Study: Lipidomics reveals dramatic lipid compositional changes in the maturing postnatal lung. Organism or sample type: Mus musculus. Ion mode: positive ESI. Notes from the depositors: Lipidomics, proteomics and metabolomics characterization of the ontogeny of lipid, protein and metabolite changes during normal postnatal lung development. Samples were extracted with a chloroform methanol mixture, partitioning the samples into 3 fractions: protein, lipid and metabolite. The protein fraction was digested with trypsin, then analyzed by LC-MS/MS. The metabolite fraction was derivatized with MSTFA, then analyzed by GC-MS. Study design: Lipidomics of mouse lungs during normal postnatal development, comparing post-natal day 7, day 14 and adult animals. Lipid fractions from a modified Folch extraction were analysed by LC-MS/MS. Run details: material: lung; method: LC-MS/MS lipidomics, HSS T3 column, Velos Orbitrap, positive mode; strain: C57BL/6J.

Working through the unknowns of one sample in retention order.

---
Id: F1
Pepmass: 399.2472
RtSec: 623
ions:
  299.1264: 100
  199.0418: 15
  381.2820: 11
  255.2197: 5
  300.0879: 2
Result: Composition C18H40O7P+; not identified further. This scan alone may not settle the call.

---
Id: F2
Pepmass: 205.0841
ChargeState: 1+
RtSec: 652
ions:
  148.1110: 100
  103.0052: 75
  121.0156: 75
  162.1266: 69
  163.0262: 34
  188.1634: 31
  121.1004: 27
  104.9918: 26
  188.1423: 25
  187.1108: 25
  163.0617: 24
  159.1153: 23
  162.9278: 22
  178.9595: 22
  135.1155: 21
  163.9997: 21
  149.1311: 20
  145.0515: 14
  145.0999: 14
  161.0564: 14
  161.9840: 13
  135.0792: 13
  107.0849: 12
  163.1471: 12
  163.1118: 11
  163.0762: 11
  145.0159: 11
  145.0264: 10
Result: Best ion formula, uncertain: C12H13O3+. The call may need more than this one scan.

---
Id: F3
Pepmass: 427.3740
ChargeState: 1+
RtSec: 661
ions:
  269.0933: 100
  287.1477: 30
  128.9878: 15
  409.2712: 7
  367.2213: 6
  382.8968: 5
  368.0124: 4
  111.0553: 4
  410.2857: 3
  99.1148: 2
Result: Composition C26H51O4+; not identified further. This scan alone may not settle the call. Much of the strong signal is not assigned to this ion.

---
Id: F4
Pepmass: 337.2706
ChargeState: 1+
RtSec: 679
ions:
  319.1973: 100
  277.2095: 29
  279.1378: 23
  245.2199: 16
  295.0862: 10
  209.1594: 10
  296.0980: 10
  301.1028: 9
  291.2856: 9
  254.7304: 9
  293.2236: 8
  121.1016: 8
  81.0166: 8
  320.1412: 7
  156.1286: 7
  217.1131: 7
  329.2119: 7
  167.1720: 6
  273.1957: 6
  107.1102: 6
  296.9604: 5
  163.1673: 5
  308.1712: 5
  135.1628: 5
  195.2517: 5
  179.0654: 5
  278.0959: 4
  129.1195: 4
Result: Best ion formula, uncertain: C21H37O3+. Much of the strong signal is not assigned to this ion.

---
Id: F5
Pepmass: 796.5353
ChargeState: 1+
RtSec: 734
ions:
  233.1880: 100  # C16H25O+
  133.0850: 81  # C6H13O3+
  277.2134: 60  # C18H29O2+
  147.0790: 34  # C10H11O+
  121.0639: 32  # C8H9O+
  165.0897: 18  # C10H13O2+
  149.0953: 14  # C10H13O+
  184.0708: 11  # C9H12O4+•
  191.1047: 7  # C12H15O2+
  644.8036: 6
  462.3032: 6  # C23H44NO8+
  732.3288: 6
  94.8606: 5
Result: C40H78NO14+; most likely C40H74O14 as [M+NH4]+. No structure assigned.
Chance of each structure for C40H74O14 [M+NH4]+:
- 0.46 Triton X-100.13, CC(C)(C)CC(C)(C)c1ccc(OCCOCCOCCOCCOCCOCCOCCOCCOCCOCCOCCOCCOCCO)cc1
- 0.13 CCCCCCCCc1ccc(OCCOCCOCCOCCOCCOCCOCCOCCOCCOCCOCCOCCOCCO)cc1
- 0.41 not listed

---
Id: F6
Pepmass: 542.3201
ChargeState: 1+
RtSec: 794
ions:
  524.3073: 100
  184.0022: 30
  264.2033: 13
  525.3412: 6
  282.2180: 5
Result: Composition C28H49NO7P+; not identified further. This scan alone may not settle the call.

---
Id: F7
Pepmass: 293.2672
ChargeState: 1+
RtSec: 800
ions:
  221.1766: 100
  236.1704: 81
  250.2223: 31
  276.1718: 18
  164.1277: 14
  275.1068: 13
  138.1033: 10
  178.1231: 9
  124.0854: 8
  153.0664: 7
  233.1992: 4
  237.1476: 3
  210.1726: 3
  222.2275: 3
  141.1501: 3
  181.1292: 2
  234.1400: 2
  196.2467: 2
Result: Composition C17H33N4+; not identified further. This scan alone may not settle the call. Much of the strong signal is not assigned to this ion.

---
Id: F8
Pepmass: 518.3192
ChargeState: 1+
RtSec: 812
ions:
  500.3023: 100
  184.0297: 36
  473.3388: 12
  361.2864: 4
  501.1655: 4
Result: Composition C26H49NO7P+; not identified further. This scan alone may not settle the call.
